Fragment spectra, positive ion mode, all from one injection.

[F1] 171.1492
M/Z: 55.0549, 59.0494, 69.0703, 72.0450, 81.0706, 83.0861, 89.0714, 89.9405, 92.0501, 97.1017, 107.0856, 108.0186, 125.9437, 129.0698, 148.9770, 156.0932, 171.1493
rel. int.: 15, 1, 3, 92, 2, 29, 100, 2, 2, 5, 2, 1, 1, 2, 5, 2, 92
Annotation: C9H19N2O+; most likely C9H18N2O as [M+H]+. No structure assigned. It comes off at 8.9 min.
Fragment ions: 55.0549 C4H7+; 72.0450 C3H6NO+ (loss of C6H13N); 83.0861 C6H11+ (loss of C3H8N2O); 89.0714 C3H9N2O+ (loss of C6H10); 97.1017 C7H13+ (loss of C2H6N2O); 171.1493 C9H19N2O+ precursor
Structure candidates for C9H18N2O [M+H]+, most likely first: 3-Cyclohexyl-1,1-dimethylurea, CN(C)C(=O)NC1CCCCC1 (0.28); something else (0.72)

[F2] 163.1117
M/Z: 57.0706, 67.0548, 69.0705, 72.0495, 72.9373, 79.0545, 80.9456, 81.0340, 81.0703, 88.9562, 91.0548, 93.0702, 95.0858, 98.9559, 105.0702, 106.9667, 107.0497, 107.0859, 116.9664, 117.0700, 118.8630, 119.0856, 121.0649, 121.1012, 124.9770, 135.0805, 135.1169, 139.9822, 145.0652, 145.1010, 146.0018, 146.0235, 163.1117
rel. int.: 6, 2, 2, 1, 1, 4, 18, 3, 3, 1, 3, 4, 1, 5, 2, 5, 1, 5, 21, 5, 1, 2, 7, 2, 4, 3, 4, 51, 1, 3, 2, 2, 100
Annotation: Tentative composition C11H15O+. It comes off at 8.9 min.

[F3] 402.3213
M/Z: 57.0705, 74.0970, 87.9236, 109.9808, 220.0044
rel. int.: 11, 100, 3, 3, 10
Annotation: Tentative composition C22H44NO5+. It comes off at 8.9 min.
Fragment ions: 57.0705 C4H9+; 74.0970 C4H12N+

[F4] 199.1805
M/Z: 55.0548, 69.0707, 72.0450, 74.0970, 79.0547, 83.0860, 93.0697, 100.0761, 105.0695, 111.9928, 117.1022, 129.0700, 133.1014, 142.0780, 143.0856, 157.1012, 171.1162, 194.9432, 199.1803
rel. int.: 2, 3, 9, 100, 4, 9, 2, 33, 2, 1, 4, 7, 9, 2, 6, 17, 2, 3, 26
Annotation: Tentatively 3-cyclohexyl-1,1-diethylurea, CCN(CC)C(=O)NC1CCCCC1 or a related isomer (C11H22N2O, [M+H]+). Class: Organic carbonic acids and derivatives. It comes off at 8.9 min.
Fragment ions: 72.0450 C3H6NO+; 74.0970 C4H12N+; 83.0860 C6H11+; 100.0761 C5H10NO+ (loss of C6H13N); 199.1803 C11H23N2O+ precursor
Structure candidates for C11H22N2O [M+H]+, most likely first: 3-cyclohexyl-1,1-diethylurea, CCN(CC)C(=O)NC1CCCCC1 (0.27); something else (0.73)

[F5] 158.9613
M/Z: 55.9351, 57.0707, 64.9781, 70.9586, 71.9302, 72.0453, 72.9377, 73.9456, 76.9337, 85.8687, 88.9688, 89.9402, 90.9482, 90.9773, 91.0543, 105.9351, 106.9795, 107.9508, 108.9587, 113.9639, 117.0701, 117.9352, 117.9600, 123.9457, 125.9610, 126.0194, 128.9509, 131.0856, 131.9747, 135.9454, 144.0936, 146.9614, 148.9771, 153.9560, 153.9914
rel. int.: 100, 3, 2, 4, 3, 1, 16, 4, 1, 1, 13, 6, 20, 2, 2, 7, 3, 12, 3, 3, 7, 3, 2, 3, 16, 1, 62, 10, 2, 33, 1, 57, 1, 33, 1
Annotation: Reads as inorganic or metal-containing ion. It comes off at 9.1 min.

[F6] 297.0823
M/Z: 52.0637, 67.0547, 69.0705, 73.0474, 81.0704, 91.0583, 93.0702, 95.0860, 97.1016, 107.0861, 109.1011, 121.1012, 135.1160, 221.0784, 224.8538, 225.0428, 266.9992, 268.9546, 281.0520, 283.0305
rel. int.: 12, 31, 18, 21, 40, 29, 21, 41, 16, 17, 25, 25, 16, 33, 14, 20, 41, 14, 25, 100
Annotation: Low-mass fragments fit 95.0860 C7H11+, 93.0702 C7H9+, 81.0704 C6H9+, 67.0547 C5H7+. It comes off at 9.1 min.

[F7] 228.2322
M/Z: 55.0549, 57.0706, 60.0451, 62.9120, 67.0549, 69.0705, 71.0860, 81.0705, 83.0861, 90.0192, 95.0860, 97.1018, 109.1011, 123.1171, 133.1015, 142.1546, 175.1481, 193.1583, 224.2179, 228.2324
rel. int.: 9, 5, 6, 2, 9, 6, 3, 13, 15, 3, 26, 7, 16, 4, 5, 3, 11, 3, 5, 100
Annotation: C14H30NO+; most likely C14H29NO as [M+H]+. No structure assigned. It comes off at 9.2 min.
Fragment ions: 55.0549 C4H7+; 57.0706 C4H9+; 60.0451 C2H6NO+; 67.0549 C5H7+; 69.0705 C5H9+; 71.0860 C5H11+; 81.0705 C6H9+; 83.0861 C6H11+; 95.0860 C7H11+; 97.1018 C7H13+; 109.1011 C8H13+; 123.1171 C9H15+; 228.2324 C14H30NO+ precursor

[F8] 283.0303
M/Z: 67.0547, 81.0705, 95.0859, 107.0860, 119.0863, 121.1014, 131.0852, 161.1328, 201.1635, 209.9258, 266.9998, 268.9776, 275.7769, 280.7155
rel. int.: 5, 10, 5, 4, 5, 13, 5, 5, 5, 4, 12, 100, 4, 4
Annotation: Reads as inorganic or metal-containing ion. A better scan would help confirm this. It comes off at 9.2 min.

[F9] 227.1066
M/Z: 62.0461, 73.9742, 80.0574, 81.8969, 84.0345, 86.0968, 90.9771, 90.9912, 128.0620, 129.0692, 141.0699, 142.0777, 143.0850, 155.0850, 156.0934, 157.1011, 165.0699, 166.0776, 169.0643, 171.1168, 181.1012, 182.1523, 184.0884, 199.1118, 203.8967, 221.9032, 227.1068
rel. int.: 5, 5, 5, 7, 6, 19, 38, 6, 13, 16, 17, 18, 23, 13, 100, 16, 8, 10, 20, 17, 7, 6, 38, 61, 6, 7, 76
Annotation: Precursor loses CO to 199.1118. Low-mass fragments fit 171.1168 C13H15+, 157.1011 C12H13+, 141.0699 C11H9+, 86.0968 C5H12N+. It comes off at 9.3 min.

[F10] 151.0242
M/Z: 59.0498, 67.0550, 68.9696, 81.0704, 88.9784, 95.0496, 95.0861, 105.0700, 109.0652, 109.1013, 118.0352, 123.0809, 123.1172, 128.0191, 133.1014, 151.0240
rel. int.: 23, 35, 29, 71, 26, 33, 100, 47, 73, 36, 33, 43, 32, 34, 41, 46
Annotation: No annotation. It comes off at 9.5 min.

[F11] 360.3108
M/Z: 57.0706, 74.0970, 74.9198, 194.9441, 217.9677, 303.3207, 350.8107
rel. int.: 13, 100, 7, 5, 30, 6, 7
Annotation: Tentative composition C20H42NO4+. It comes off at 9.5 min.
Fragment ions: 57.0706 C4H9+; 74.0970 C4H12N+

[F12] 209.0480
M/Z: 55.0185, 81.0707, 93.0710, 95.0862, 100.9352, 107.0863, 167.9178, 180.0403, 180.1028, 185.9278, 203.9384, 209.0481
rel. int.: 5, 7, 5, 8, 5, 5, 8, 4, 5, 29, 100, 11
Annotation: Reads as inorganic or metal-containing ion. It comes off at 9.5 min.

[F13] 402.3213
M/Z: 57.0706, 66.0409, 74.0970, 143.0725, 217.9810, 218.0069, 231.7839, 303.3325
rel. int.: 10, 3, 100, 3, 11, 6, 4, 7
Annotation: Tentative composition C22H44NO5+. It comes off at 9.6 min.
Fragment ions: 57.0706 C4H9+; 74.0970 C4H12N+

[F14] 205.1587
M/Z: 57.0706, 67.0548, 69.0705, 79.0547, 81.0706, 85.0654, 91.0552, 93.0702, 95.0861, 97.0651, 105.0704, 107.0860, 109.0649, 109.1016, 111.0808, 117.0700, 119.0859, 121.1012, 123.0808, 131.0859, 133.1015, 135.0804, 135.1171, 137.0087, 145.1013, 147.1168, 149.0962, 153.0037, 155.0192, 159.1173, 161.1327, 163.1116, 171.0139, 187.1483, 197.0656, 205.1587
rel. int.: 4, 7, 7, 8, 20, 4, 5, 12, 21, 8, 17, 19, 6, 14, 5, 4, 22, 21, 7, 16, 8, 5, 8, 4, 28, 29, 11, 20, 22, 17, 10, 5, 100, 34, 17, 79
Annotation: C14H21O+; most likely C14H20O as [M+H]+. No structure assigned. It comes off at 9.6 min.
Fragment ions: 57.0706 C4H9+; 67.0548 C5H7+; 69.0705 C5H9+; 79.0547 C6H7+; 81.0706 C6H9+; 91.0552 C7H7+; 93.0702 C7H9+; 95.0861 C7H11+; 97.0651 C6H9O+; 105.0704 C8H9+; 107.0860 C8H11+ (loss of C6H10O); 109.0649 C7H9O+ (loss of C7H12); 109.1016 C8H13+ (loss of C6H8O); 111.0808 C7H11O+ (loss of C7H10); 117.0700 C9H9+ (loss of C5H12O); 119.0859 C9H11+ (loss of C5H10O); 121.1012 C9H13+ (loss of C5H8O); 123.0808 C8H11O+ (loss of C6H10); 131.0859 C10H11+ (loss of C4H10O); 133.1015 C10H13+ (loss of C4H8O); 135.0804 C9H11O+ (loss of C5H10); 135.1171 C10H15+ (loss of C4H6O); 145.1013 C11H13+ (loss of C3H8O); 147.1168 C11H15+ (loss of C3H6O); 149.0962 C10H13O+ (loss of C4H8); 159.1173 C12H15+ (loss of C2H6O); 161.1327 C12H17+ (loss of C2H4O); 163.1116 C11H15O+ (loss of C3H6); 187.1483 C14H19+ (loss of H2O); 205.1587 C14H21O+ precursor

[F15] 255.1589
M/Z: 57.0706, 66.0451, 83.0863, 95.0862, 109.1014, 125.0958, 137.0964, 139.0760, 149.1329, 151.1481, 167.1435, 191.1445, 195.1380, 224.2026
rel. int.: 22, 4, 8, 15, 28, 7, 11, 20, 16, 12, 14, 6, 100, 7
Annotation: C14H23O4+; most likely C14H22O4 as [M+H]+. No structure assigned. It comes off at 9.7 min.
Fragment ions: 57.0706 C4H9+; 83.0863 C6H11+; 95.0862 C7H11+; 109.1014 C8H13+; 125.0958 C8H13O+; 137.0964 C9H13O+; 139.0760 C8H11O2+; 149.1329 C11H17+; 151.1481 C11H19+; 167.1435 C11H19O+ (loss of C3H4O3); 195.1380 C12H19O2+ (loss of C2H4O2)

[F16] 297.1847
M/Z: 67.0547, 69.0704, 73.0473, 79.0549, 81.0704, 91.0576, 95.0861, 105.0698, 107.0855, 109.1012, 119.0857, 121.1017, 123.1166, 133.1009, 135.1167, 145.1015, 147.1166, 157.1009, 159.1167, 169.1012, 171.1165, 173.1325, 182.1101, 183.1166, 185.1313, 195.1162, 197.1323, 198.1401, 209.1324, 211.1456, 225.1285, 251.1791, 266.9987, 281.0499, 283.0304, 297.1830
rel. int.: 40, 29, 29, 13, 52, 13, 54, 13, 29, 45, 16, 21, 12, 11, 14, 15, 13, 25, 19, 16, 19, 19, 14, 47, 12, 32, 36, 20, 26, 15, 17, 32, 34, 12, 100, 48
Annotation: Ion formula C20H25O2+; adduct and structure open. It comes off at 9.9 min.
Fragment ions: 67.0547 C5H7+; 69.0704 C5H9+; 79.0549 C6H7+; 81.0704 C6H9+; 95.0861 C7H11+; 105.0698 C8H9+; 107.0855 C8H11+; 109.1012 C8H13+; 119.0857 C9H11+; 121.1017 C9H13+; 123.1166 C9H15+; 133.1009 C10H13+; 135.1167 C10H15+; 145.1015 C11H13+; 147.1166 C11H15+; 157.1009 C12H13+; 159.1167 C12H15+; 169.1012 C13H13+; 171.1165 C13H15+; 173.1325 C13H17+; 182.1101 C14H14+•; 183.1166 C14H15+; 197.1323 C15H17+; 198.1401 C15H18+•; 209.1324 C16H17+ (loss of C4H8O2); 225.1285 C16H17O+ (loss of C4H8O); 251.1791 C19H23+ (loss of CH2O2); 297.1830 C20H25O2+ precursor

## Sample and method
Sample origin: Nostoc sp. PCC 7120
Acquired on: Q Exactive HF
This injection: method: C18 reverse phase, positive ESI, Q Exactive HF; extract: solid-phase extraction of supernatant; material: culture supernatant (SPE)
Title: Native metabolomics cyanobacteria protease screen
